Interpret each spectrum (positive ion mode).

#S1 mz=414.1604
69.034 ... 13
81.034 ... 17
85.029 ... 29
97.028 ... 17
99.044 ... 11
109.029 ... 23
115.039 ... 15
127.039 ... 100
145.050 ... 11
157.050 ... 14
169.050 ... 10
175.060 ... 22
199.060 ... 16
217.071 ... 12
Likely formula C15H24O12 ([M+NH4]+, ion C15H28NO12+). Estimated probability 0.80. Observed at 0.4 min.
Assigned peaks: 69.034 C4H5O+; 81.034 C5H5O+; 85.029 C4H5O2+; 97.028 C5H5O2+; 99.044 C5H7O2+; 109.029 C6H5O2+; 115.039 C5H7O3+; 127.039 C6H7O3+; 145.050 C6H9O4+; 157.050 C7H9O4+; 169.050 C8H9O4+; 175.060 C7H11O5+; 199.060 C9H11O5+; 217.071 C9H13O6+

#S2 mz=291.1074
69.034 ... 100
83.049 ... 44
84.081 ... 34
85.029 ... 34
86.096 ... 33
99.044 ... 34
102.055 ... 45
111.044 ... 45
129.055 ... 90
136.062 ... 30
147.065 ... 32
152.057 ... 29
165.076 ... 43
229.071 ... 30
Neutral losses: C6H10O5 to 129.055, C6H12O6 to 111.044. Small ions: 102.055 C4H8NO2+, 86.096 C5H12N+, 85.029 C4H5O2+, 84.081 C5H10N+, 69.034 C4H5O+. Possible markers: 86.096 (leucine or isoleucine immonium), 84.081 (lysine or pipecolate immonium). Observed at 0.5 min.

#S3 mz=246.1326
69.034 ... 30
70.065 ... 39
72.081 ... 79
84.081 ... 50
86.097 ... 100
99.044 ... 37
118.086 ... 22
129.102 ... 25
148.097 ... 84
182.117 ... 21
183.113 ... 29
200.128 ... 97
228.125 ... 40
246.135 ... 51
Likely formula C11H19NO5 ([M+H]+, ion C11H20NO5+). Estimated probability 0.80. Observed at 0.4 min.
Assigned peaks: 69.034 C4H5O+; 70.065 C4H8N+; 72.081 C4H10N+; 84.081 C5H10N+; 86.097 C5H12N+; 99.044 C5H7O2+; 118.086 C5H12NO2+; 148.097 C6H14NO3+ loss of C5H6O2; 182.117 C10H16NO2+ loss of CH2O2 + H2O; 200.128 C10H18NO3+ loss of CH2O2; 246.135 C11H20NO5+ (precursor)

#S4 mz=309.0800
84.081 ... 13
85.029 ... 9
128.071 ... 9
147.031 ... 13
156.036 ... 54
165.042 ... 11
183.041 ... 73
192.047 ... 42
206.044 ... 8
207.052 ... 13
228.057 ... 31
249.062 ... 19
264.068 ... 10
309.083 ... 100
Probably not a sample metabolite as such: calcium adduct ion, CaC9H21N2O5S+. Estimated probability 0.54. Observed at 0.3 min.

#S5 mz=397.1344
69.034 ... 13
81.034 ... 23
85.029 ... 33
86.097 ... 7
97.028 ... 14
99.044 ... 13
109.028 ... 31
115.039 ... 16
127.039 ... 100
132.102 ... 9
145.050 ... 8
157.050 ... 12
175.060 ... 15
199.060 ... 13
Likely formula C15H24O12 ([M+H]+, ion C15H25O12+). Estimated probability 0.70. Observed at 0.4 min.
Assigned peaks: 69.034 C4H5O+; 81.034 C5H5O+; 85.029 C4H5O2+; 97.028 C5H5O2+; 99.044 C5H7O2+; 109.028 C6H5O2+; 115.039 C5H7O3+; 127.039 C6H7O3+; 145.050 C6H9O4+; 157.050 C7H9O4+; 175.060 C7H11O5+; 199.060 C9H11O5+

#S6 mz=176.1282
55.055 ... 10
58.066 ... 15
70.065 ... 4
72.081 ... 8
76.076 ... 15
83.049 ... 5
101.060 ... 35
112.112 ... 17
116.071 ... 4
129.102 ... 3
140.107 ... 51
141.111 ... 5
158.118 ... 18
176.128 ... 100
[M+H]+ of C8H17NO3; best candidate, uncertain: 5-(2-hydroxypropylamino)pentanoic acid, CC(O)CNCCCCC(=O)O. Estimated probability 0.65. Observed at 0.4 min.
Chance of each structure for C8H17NO3 [M+H]+: 0.65 5-(2-hydroxypropylamino)pentanoic acid, CC(O)CNCCCCC(=O)O; 0.35 something else
Assigned peaks: 55.055 C4H7+; 58.066 C3H8N+; 70.065 C4H8N+; 72.081 C4H10N+; 76.076 C3H10NO+; 83.049 C5H7O+ loss of C3H11NO2; 101.060 C5H9O2+ loss of C3H9NO; 112.112 C7H14N+ loss of CH2O2 + H2O; 116.071 C5H10NO2+ loss of C3H8O; 140.107 C8H14NO+ loss of 2 H2O; 158.118 C8H16NO2+ loss of H2O; 176.128 C8H18NO3+ (precursor)

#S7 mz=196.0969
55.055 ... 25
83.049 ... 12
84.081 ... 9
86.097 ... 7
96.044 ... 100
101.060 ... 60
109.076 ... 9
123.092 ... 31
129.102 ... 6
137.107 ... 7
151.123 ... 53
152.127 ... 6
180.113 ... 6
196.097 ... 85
Likely formula C10H13NO3 ([M+H]+, ion C10H14NO3+). Estimated probability 0.74. Observed at 0.4 min.
Chance of each structure for C10H13NO3 [M+H]+: 0.10 5-(4-oxo-1-pyridinyl)pentanoic acid, O=C(O)CCCCn1ccc(=O)cc1; 0.90 something else
Assigned peaks: 55.055 C4H7+; 83.049 C5H7O+; 84.081 C5H10N+; 96.044 C5H6NO+; 101.060 C5H9O2+ loss of C5H5NO; 196.097 C10H14NO3+ (precursor)

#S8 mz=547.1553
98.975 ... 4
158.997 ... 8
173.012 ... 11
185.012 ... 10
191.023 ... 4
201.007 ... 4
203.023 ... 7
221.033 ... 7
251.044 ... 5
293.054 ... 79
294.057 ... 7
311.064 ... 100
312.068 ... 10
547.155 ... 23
Formula candidates: C17H33N4O12P2+, score 0.16. Observed at 0.3 min.

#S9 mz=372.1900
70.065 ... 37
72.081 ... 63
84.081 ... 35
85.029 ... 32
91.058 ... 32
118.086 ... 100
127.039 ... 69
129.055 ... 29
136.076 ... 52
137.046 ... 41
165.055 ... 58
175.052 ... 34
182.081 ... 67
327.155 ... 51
Small ions: 118.086 C5H12NO2+, 85.029 C4H5O2+, 84.081 C5H10N+, 72.081 C4H10N+, 70.065 C4H8N+. Possible markers: 84.081 (lysine or pipecolate immonium), 70.065 (proline immonium). Observed at 0.4 min.

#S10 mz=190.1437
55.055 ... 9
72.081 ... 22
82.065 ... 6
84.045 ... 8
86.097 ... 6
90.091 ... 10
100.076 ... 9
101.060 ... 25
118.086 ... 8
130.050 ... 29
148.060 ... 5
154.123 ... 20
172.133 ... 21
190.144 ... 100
Likely formula C9H19NO3 ([M+H]+, ion C9H20NO3+). Estimated probability 0.87. Observed at 0.4 min.
Assigned peaks: 55.055 C4H7+; 72.081 C4H10N+; 82.065 C5H8N+; 84.045 C4H6NO+; 86.097 C5H12N+; 90.091 C4H12NO+; 100.076 C5H10NO+ loss of C4H10O2; 101.060 C5H9O2+ loss of C4H11NO; 118.086 C5H12NO2+ loss of C4H8O; 154.123 C9H16NO+ loss of 2 H2O; 172.133 C9H18NO2+ loss of H2O; 190.144 C9H20NO3+ (precursor)

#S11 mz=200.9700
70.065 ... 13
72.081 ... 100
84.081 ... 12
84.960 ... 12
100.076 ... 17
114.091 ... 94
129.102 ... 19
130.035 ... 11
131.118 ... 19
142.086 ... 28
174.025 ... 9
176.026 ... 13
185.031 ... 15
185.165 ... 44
Unassigned. Observed at 0.3 min.

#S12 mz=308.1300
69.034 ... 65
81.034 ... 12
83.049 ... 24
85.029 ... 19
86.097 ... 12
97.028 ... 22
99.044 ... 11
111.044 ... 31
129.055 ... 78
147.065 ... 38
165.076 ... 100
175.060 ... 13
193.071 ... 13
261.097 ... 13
Small ions: 86.097 C5H12N+, 85.029 C4H5O2+, 69.034 C4H5O+. Observed at 0.4 min.

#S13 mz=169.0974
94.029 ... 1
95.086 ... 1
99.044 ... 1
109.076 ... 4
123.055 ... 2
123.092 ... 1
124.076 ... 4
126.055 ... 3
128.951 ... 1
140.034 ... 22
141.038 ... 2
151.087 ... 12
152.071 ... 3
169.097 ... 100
Likely formula C8H12N2O2 ([M+H]+, ion C8H13N2O2+). Estimated probability 0.80. Observed at 0.5 min.
Assigned peaks: 94.029 C5H4NO+ loss of C3H9NO; 95.086 C7H11+ loss of CH2N2O2; 99.044 C5H7O2+ loss of C3H6N2; 109.076 C6H9N2+ loss of C2H4O2; 123.055 C6H7N2O+ loss of C2H6O; 123.092 C7H11N2+ loss of CH2O2; 124.076 C7H10NO+ loss of CH3NO; 126.055 C6H8NO2+ loss of C2H5N; 151.087 C8H11N2O+ loss of H2O; 152.071 C8H10NO2+ loss of NH3; 169.097 C8H13N2O2+ (precursor)

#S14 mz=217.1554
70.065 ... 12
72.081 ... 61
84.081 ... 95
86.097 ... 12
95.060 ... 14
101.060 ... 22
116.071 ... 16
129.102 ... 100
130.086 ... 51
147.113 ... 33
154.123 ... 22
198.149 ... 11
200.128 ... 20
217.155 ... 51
[M+H]+ of C10H20N2O3; best candidate, uncertain: Lys-C4:0, CCCC(=O)NC(CCCCN)C(=O)O. Estimated probability 0.55. Observed at 0.4 min.
Chance of each structure for C10H20N2O3 [M+H]+: 0.55 Lys-C4:0, CCCC(=O)NC(CCCCN)C(=O)O; 0.04 C4:0 N-Acyl Lysine, CCCC(=O)NCCCCC(N)C(=O)O; 0.41 something else
Assigned peaks: 70.065 C4H8N+; 72.081 C4H10N+; 84.081 C5H10N+; 86.097 C5H12N+; 95.060 C5H7N2+; 101.060 C5H9O2+; 116.071 C5H10NO2+; 129.102 C6H13N2O+ loss of C4H8O2; 130.086 C6H12NO2+ loss of C4H9NO; 147.113 C6H15N2O2+ loss of C4H6O; 154.123 C9H16NO+ loss of CH5NO2; 200.128 C10H18NO3+ loss of NH3; 217.155 C10H21N2O3+ (precursor)

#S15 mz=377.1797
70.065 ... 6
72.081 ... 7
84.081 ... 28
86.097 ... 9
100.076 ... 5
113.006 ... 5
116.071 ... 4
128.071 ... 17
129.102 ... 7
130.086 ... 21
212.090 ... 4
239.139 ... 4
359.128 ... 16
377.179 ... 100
Small ions: 116.071 C5H10NO2+, 86.097 C5H12N+, 84.081 C5H10N+, 72.081 C4H10N+, 70.065 C4H8N+. Possible markers: 86.097 (leucine or isoleucine immonium), 84.081 (lysine or pipecolate immonium), 70.065 (proline immonium). Observed at 0.5 min.

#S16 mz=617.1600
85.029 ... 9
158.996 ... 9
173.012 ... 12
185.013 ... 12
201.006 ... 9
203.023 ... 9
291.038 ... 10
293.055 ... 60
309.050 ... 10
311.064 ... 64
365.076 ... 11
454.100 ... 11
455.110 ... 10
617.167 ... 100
Neutral losses: C12H20O10 to 293.055. Small ions: 85.029 C4H5O2+. Observed at 0.3 min.

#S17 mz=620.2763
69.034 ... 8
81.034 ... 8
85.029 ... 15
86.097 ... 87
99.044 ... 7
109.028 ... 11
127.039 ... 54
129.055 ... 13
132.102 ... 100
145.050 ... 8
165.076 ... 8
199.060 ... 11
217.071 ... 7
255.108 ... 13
Tentative composition C24H46NO17+. Estimated probability 0.74. Observed at 0.4 min.
Assigned peaks: 69.034 C4H5O+; 81.034 C5H5O+; 85.029 C4H5O2+; 86.097 C5H12N+; 99.044 C5H7O2+; 109.028 C6H5O2+; 127.039 C6H7O3+; 129.055 C6H9O3+; 132.102 C6H14NO2+; 145.050 C6H9O4+; 165.076 C6H13O5+; 199.060 C9H11O5+; 217.071 C9H13O6+; 255.108 C9H19O8+

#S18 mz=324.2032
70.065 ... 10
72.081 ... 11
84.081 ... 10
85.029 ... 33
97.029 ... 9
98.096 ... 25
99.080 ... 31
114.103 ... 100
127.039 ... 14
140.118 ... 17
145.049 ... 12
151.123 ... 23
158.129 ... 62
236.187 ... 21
Small ions: 151.123 C9H15N2+, 98.096 C6H12N+, 85.029 C4H5O2+, 84.081 C5H10N+, 72.081 C4H10N+, 70.065 C4H8N+. Formula candidates: C15H26N5O3+, score 0.17. Observed at 0.4 min.

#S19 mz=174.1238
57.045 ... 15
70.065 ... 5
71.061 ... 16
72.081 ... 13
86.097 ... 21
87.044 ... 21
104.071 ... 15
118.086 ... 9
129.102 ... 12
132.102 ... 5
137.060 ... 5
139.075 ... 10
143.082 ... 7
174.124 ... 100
Likely formula C7H15N3O2 ([M+H]+, ion C7H16N3O2+). Estimated probability 0.78. Observed at 0.4 min.
Chance of each structure for C7H15N3O2 [M+H]+: 0.05 CN=C(N)NC(C(=O)O)C(C)C (in silico); 0.04 CN=C(NC)NCCCC(=O)O (in silico); 0.04 NIO, CC(=N)NCCCC(N)C(=O)O; 0.87 something else
Assigned peaks: 57.045 C2H5N2+; 70.065 C4H8N+; 71.061 C3H7N2+; 72.081 C4H10N+; 86.097 C5H12N+ loss of C2H4N2O2; 87.044 C4H7O2+ loss of C3H9N3; 104.071 C4H10NO2+ loss of C3H6N2; 118.086 C5H12NO2+ loss of C2H4N2; 129.102 C6H13N2O+ loss of CH3NO; 132.102 C6H14NO2+ loss of CH2N2; 143.082 C6H11N2O2+ loss of CH5N; 174.124 C7H16N3O2+ (precursor)

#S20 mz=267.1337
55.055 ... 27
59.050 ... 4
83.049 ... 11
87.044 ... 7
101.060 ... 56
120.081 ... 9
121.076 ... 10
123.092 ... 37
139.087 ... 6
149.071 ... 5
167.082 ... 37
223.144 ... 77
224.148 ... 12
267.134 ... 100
Tentative composition C13H19N2O4+. Another ion of the same compound would help confirm this. Estimated probability 0.86. Observed at 0.5 min.
Assigned peaks: 55.055 C4H7+; 59.050 C3H7O+; 83.049 C5H7O+; 87.044 C4H7O2+; 101.060 C5H9O2+; 120.081 C8H10N+; 121.076 C7H9N2+; 123.092 C7H11N2+; 139.087 C7H11N2O+; 149.071 C8H9N2O+; 167.082 C8H11N2O2+; 223.144 C12H19N2O2+ loss of CO2; 267.134 C13H19N2O4+ (precursor)

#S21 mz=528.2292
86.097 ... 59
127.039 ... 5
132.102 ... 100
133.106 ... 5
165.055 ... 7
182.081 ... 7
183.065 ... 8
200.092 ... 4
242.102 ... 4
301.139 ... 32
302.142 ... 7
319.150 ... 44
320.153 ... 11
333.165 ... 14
Tentative composition C21H38NO14+. A better scan would help confirm this. Estimated probability 0.82. Observed at 0.4 min.
Assigned peaks: 86.097 C5H12N+; 127.039 C6H7O3+; 132.102 C6H14NO2+; 165.055 C9H9O3+; 182.081 C9H12NO3+; 183.065 C9H11O4+

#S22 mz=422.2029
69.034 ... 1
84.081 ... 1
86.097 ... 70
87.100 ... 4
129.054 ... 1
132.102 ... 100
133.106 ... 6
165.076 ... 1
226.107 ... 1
Small ions: 86.097 C5H12N+. Possible markers: 86.097 (leucine or isoleucine immonium). Formula candidates: C18H32NO10+, score 0.71. Observed at 0.4 min.

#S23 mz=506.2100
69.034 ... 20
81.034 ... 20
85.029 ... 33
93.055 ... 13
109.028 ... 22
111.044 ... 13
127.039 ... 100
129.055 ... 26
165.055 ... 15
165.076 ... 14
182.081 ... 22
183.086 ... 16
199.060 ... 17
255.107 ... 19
Tentative composition C18H36NO15+. Estimated probability 0.78. Observed at 0.4 min.
Assigned peaks: 69.034 C4H5O+; 81.034 C5H5O+; 85.029 C4H5O2+; 93.055 C3H9O3+; 109.028 C6H5O2+; 111.044 C6H7O2+; 127.039 C6H7O3+; 129.055 C6H9O3+; 165.055 C9H9O3+; 165.076 C6H13O5+; 182.081 C9H12NO3+; 183.086 C6H15O6+; 199.060 C9H11O5+; 255.107 C9H19O8+

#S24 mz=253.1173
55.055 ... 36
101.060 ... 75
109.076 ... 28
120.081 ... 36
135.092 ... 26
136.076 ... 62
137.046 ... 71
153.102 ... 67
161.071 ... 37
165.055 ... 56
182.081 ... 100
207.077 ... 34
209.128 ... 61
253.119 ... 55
Likely formula C12H16N2O4 ([M+H]+, ion C12H17N2O4+). Estimated probability 0.77. Observed at 0.5 min.
Chance of each structure for C12H16N2O4 [M+H]+: 0.11 CC(N)C(=O)NC(Cc1ccc(O)cc1)C(=O)O; 0.89 something else
Assigned peaks: 55.055 C4H7+; 101.060 C5H9O2+; 109.076 C6H9N2+; 120.081 C8H10N+; 135.092 C8H11N2+; 136.076 C8H10NO+; 153.102 C8H13N2O+; 161.071 C9H9N2O+ loss of C3H8O3; 165.055 C9H9O3+ loss of C3H8N2O; 182.081 C9H12NO3+ loss of C3H5NO; 207.077 C10H11N2O3+ loss of C2H6O; 209.128 C11H17N2O2+ loss of CO2; 253.119 C12H17N2O4+ (precursor)

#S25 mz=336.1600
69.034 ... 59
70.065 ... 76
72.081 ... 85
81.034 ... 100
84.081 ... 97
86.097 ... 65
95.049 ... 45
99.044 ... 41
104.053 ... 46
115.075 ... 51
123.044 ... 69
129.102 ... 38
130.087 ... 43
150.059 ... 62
Formula candidates: C21H22NO3+, score 0.67. Top candidate: [M+H]+ of C21H21NO3. Assuming C21H22NO3+: fragment formulas: 130.087 C6H12NO2+, 123.044 C7H7O2+, 115.075 C6H11O2+, 99.044 C5H7O2+, 95.049 C6H7O+, 86.097 C5H12N+, 84.081 C5H10N+, 81.034 C5H5O+, 72.081 C4H10N+, 70.065 C4H8N+, 69.034 C4H5O+. Observed at 0.5 min.

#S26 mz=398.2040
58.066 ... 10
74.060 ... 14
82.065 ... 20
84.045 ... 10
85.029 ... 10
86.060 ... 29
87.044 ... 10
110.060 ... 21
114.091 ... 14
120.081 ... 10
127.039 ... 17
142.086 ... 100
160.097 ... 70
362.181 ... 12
Neutral losses: 2 H2O to 362.181. Formula candidates: C16H32NO10+, score 0.53. Assuming C16H32NO10+: assigned ions: 362.181 C16H28NO8+, 160.097 C7H14NO3+, 142.086 C7H12NO2+, 127.039 C6H7O3+, 120.081 C8H10N+, 114.091 C6H12NO+, 110.060 C6H8NO+, 87.044 C4H7O2+, 86.060 C4H8NO+, 85.029 C4H5O2+, 84.045 C4H6NO+, 82.065 C5H8N+, 74.060 C3H8NO+, 58.066 C3H8N+. Observed at 0.5 min.

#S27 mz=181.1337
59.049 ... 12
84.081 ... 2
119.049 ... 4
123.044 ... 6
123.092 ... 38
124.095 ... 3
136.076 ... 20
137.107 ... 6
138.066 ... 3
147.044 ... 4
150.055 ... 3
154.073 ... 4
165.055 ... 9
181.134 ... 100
Tentative composition C10H17N2O+. A better scan would help confirm this. Estimated probability 0.75. Observed at 0.4 min.
Assigned peaks: 59.049 C3H7O+; 84.081 C5H10N+ loss of C5H7NO; 123.092 C7H11N2+ loss of C3H6O; 136.076 C8H10NO+ loss of C2H7N; 137.107 C8H13N2+ loss of C2H4O; 181.134 C10H17N2O+ (precursor)

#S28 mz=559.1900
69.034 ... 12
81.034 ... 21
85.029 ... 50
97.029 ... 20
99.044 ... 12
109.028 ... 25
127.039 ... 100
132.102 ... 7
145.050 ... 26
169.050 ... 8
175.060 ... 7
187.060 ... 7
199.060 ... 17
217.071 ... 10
Likely formula C21H34O17 ([M+H]+, ion C21H35O17+). Estimated probability 0.75. Observed at 0.4 min.
Assigned peaks: 69.034 C4H5O+; 81.034 C5H5O+; 85.029 C4H5O2+; 97.029 C5H5O2+; 99.044 C5H7O2+; 109.028 C6H5O2+; 127.039 C6H7O3+; 145.050 C6H9O4+; 169.050 C8H9O4+; 175.060 C7H11O5+; 187.060 C8H11O5+; 199.060 C9H11O5+; 217.071 C9H13O6+

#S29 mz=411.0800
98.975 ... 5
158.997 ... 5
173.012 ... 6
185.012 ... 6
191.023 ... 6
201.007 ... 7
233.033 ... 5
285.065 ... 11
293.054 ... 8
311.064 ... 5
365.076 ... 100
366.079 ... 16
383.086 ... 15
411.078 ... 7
Neutral losses: CO to 383.086, CH2O2 to 365.076. Formula candidates: C14H20ClN2O10+, score 0.09. Observed at 0.3 min.

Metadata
Sample origin: Rattus norvegicus
Mass spectrometer: Q Exactive
Study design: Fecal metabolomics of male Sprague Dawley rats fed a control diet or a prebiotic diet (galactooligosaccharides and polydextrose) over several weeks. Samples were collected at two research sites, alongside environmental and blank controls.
Material: feces
Title: ONR RatStudy
Repository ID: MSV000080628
